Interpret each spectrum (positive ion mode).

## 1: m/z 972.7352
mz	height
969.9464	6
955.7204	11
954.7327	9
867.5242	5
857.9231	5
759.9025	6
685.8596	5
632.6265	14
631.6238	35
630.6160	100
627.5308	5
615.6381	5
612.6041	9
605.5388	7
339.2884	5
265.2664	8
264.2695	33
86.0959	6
Probably Hex2Cer 42:2;O2, C54H101NO13, as [M+H]+. (p = 0.70). RT 391 s.
Annotated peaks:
- 630.6160 C42H80NO2+
- 612.6041 C42H78NO+
- 339.2884 C21H39O3+
- 86.0959 C5H12N+

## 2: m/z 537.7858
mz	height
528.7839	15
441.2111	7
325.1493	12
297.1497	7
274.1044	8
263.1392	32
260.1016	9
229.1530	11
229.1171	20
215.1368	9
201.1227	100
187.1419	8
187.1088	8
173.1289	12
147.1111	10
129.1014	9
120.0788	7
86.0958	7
Low-mass fragments fit 129.1014 C6H13N2O+, 86.0958 C5H12N+. RT 238 s.

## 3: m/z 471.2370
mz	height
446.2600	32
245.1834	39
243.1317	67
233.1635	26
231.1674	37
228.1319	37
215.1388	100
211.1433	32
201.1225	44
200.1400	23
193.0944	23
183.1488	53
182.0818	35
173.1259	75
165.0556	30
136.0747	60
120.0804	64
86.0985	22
Low-mass fragments fit 120.0804 C8H10N+. RT 227 s.

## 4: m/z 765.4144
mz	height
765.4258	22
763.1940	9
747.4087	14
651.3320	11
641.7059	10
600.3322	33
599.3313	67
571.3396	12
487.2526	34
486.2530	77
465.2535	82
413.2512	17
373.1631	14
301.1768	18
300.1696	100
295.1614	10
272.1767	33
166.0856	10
Ion formula probably C43H54N7O6+. What was isolated is the M+1 isotope of that ion. (p = 0.63). RT 322 s.

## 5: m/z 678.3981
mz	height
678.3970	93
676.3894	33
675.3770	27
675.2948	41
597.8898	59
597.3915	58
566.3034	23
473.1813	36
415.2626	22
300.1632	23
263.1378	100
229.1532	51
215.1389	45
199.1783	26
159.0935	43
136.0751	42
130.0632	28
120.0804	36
Low-mass fragments fit 136.0751 C8H10NO+, 120.0804 C8H10N+. RT 248 s.

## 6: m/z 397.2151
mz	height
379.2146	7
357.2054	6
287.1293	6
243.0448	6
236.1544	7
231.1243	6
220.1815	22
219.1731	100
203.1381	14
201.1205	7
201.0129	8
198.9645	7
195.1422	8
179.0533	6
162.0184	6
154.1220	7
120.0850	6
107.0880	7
Ion formula probably C20H33N2O4S+. This scan alone may not settle the call. (p = 0.81). RT 302 s.
Annotated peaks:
- 287.1293 C14H23O4S+
- 220.1815 C15H24O+•
- 219.1731 C15H23O+
- 203.1381 C9H19N2O3+
- 154.1220 C9H16NO+

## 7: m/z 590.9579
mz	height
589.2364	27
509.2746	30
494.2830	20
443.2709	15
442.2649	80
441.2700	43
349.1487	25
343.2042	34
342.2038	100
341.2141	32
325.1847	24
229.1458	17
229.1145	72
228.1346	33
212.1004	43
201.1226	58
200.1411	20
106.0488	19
No annotation. RT 284 s.

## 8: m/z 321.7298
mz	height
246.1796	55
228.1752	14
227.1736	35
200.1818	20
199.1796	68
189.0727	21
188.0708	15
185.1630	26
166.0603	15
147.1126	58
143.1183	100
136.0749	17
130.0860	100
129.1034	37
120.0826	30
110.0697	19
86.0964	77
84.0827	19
Low-mass fragments fit 86.0964 C5H12N+. RT 219 s.

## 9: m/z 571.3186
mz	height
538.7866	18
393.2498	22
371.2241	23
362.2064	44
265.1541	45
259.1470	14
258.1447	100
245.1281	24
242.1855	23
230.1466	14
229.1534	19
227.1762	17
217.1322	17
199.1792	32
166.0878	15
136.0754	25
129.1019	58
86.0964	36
Low-mass fragments fit 136.0754 C8H10NO+, 129.1019 C6H13N2O+, 86.0964 C5H12N+. RT 257 s.

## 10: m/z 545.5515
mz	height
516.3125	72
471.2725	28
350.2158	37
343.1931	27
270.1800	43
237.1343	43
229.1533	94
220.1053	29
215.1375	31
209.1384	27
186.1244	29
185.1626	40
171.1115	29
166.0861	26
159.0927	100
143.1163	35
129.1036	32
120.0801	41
Low-mass fragments fit 166.0861 C9H12NO2+, 120.0801 C8H10N+. RT 251 s.

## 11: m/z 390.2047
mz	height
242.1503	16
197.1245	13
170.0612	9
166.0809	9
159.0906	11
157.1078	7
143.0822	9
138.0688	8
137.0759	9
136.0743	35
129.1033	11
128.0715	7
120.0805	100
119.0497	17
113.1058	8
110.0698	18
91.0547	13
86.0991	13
Low-mass fragments fit 159.0906 C10H11N2+, 157.1078 C6H13N4O+, 120.0805 C8H10N+. RT 254 s.

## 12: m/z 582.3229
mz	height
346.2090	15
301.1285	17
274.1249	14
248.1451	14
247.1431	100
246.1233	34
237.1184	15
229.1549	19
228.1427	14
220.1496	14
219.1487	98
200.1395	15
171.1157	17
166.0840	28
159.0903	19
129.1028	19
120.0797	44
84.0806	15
Low-mass fragments fit 171.1157 C13H15+, 84.0806 C5H10N+. RT 255 s.

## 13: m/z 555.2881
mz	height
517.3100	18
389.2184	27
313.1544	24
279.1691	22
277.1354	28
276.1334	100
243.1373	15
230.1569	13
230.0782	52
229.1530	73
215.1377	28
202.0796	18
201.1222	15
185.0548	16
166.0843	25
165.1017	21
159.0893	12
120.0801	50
Low-mass fragments fit 165.1017 C9H13N2O+, 120.0801 C8H10N+. RT 262 s.

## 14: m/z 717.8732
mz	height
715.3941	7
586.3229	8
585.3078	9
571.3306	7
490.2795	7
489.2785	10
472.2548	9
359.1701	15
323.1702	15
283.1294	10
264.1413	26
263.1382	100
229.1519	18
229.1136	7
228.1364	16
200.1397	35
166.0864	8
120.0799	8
Low-mass fragments fit 120.0799 C8H10N+. RT 254 s.

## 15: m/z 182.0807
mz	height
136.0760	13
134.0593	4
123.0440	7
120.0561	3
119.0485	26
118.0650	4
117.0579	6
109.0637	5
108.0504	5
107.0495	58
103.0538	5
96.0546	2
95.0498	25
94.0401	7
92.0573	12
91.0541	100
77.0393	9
Tentatively Tyrosine, NC(Cc1ccc(O)cc1)C(=O)O (C9H11NO3, [M+H]+). Likely class: Carboxylic acids and derivatives. (p = 0.63). RT 26 s.
Annotated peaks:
- 136.0760 C8H10NO+ loss of CH2O2
- 123.0440 C7H7O2+ loss of C2H5NO
- 119.0485 C8H7O+ loss of CH5NO2
- 118.0650 C8H8N+ loss of CH2O2 + H2O
- 109.0637 C7H9O+ loss of C2H3NO2
- 107.0495 C7H7O+ loss of C2H5NO2
- 103.0538 C8H7+ loss of CH5NO3
- 95.0498 C6H7O+ loss of C3H5NO2
- 91.0541 C7H7+ loss of C2H5NO3
- 77.0393 C6H5+
Chance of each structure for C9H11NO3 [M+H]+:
- Tyrosine, NC(Cc1ccc(O)cc1)C(=O)O 63%
- something else 37%

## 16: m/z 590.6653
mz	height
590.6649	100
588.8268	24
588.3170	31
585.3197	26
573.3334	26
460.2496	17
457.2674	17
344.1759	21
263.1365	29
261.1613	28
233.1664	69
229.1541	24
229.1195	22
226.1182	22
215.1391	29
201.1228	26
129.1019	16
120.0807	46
Low-mass fragments fit 129.1019 C6H13N2O+, 120.0807 C8H10N+. RT 242 s.

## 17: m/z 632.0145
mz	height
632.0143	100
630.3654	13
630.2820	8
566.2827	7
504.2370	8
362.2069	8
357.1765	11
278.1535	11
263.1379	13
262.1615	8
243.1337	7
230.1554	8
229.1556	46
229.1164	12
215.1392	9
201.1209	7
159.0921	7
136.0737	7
No annotation. RT 256 s.

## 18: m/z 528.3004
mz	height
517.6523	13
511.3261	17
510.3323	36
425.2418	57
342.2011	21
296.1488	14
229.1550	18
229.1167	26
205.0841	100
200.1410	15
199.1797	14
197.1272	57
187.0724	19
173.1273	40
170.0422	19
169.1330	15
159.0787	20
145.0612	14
Low-mass fragments fit 169.1330 C9H17N2O+. RT 284 s.

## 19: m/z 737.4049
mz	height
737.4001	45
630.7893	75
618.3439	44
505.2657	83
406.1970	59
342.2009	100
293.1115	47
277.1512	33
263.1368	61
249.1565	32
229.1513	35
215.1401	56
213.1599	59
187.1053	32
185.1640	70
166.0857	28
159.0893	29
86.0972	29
C35H57N6O11+; most likely C35H56N6O11 as [M+H]+. No structure assigned. This scan alone may not settle the call. (p = 0.88). RT 227 s.
Annotated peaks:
- 737.4001 C35H57N6O11+ (precursor)
- 618.3439 C28H50N4O11+•
- 342.2009 C16H28N3O5+
- 293.1115 C14H17N2O5+
- 263.1368 C12H17N5O2+•
- 215.1401 C13H17N3+•
- 213.1599 C11H21N2O2+
- 185.1640 C10H21N2O+
- 166.0857 C9H12NO2+

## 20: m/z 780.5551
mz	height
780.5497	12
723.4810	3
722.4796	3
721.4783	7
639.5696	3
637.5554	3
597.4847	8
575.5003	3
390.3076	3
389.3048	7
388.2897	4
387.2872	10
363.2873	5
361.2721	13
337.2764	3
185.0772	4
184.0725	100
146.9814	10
C44H79NO8P+; most likely C44H78NO8P as [M+H]+. No structure assigned. This scan alone may not settle the call. (p = 0.73). RT 510 s.
Annotated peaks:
- 780.5497 C44H79NO8P+ (precursor)
- 721.4783 C41H70O8P+ loss of C3H9N
- 389.3048 C25H41O3+
- 387.2872 C25H39O3+
- 363.2873 C23H39O3+
- 361.2721 C23H37O3+

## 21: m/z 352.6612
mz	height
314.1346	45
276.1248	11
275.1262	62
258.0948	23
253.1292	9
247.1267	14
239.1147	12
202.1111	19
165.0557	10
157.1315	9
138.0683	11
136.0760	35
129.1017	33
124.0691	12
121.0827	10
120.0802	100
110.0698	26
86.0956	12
Low-mass fragments fit 129.1017 C6H13N2O+, 120.0802 C8H10N+, 86.0956 C5H12N+. RT 180 s.

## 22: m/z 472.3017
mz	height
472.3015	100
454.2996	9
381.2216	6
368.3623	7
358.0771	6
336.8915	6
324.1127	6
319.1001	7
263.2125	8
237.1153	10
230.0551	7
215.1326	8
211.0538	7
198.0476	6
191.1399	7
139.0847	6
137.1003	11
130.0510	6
The ion is C26H43NNaO5+. Another ion of the same compound would help confirm this. RT 337 s.

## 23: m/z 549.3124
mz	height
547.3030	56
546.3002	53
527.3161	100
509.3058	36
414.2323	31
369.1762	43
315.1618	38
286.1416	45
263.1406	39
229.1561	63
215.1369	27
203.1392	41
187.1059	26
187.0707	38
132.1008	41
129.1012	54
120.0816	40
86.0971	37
No confident match or formula. RT 228 s.

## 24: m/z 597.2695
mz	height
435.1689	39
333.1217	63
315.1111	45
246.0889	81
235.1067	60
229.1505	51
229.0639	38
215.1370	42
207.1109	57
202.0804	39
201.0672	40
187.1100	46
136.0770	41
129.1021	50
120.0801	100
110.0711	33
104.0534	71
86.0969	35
Low-mass fragments fit 129.1021 C6H13N2O+, 120.0801 C8H10N+, 110.0711 C5H8N3+. RT 216 s.

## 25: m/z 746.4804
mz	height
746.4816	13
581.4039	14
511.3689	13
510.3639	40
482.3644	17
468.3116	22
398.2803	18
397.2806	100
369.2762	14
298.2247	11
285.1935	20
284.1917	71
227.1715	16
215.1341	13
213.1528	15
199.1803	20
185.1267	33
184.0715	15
Ion formula probably C38H64N7O8+. (p = 0.80). RT 287 s.
Annotated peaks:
- 746.4816 C38H64N7O8+ (precursor)
- 510.3639 C26H48N5O5+
- 482.3644 C20H48N7O6+
- 468.3116 C18H42N7O7+
- 398.2803 C26H38O3+•
- 284.1917 C9H26N5O5+
- 199.1803 C11H23N2O+
Chance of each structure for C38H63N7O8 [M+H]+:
- CCC(C)C(NC(=O)C(CC(C)C)NC(=O)C(NC(=O)C(CC(C)C)NC(=O)C(C)N)C(C)C)C(=O)NC(C)C(=O)NC(Cc1ccccc1)C(=O)O 10%
- something else 90%

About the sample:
Organism: Homo sapiens
MS platform: maXis
Study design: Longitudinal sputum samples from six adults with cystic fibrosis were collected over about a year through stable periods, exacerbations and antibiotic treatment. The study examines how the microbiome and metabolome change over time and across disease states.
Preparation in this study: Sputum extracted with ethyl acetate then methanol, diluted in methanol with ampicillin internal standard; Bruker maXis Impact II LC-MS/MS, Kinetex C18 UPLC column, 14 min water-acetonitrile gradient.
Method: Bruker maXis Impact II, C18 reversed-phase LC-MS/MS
Clinical group: cystic fibrosis
Extract: ethyl acetate and methanol
Material: sputum
Dataset: Longitudinal CF Sputum Samples
